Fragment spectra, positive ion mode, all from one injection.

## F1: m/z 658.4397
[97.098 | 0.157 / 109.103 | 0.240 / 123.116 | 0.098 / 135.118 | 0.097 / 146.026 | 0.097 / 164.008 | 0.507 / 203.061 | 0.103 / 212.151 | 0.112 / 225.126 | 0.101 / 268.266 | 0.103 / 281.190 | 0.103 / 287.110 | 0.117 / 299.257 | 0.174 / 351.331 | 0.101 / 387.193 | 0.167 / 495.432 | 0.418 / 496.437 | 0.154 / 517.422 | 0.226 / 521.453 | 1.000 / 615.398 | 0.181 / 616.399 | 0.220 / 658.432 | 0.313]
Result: A weak lead: PE 28:0, C33H66NO8P, [M+Na]+. This ion alone may not settle the call. Observed at 600 s.

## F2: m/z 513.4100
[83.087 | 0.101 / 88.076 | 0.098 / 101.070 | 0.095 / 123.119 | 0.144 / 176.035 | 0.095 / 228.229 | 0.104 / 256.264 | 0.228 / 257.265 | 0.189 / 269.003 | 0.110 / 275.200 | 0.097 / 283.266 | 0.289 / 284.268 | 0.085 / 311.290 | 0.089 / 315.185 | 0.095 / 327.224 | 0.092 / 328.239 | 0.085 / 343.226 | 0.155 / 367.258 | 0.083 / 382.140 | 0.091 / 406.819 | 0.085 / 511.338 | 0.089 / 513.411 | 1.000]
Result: Low-mass fragments fit 101.070 C4H9N2O+, 88.076 C4H10NO+, 83.087 C6H11+. Observed at 796 s.

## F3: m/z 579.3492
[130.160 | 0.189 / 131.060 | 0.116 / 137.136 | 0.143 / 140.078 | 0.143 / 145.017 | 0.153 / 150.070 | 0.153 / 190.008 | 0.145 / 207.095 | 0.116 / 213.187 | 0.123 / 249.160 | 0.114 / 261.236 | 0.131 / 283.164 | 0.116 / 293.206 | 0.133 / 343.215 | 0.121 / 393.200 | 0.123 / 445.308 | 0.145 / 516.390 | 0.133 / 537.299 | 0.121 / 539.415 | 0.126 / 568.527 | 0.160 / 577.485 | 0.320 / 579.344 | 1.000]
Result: Neutral losses: C3H6 to 537.299. Low-mass fragments fit 130.160 C8H20N+. Observed at 736 s.

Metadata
Source given for the study: environmental samples
Instrument: maXis
Preparation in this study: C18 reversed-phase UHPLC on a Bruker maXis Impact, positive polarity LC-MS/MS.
Material: bacterial isolate
Setting: cave
Study: Cave Bacteria Metabolic Profiling
Keywords: Cave Bacteria
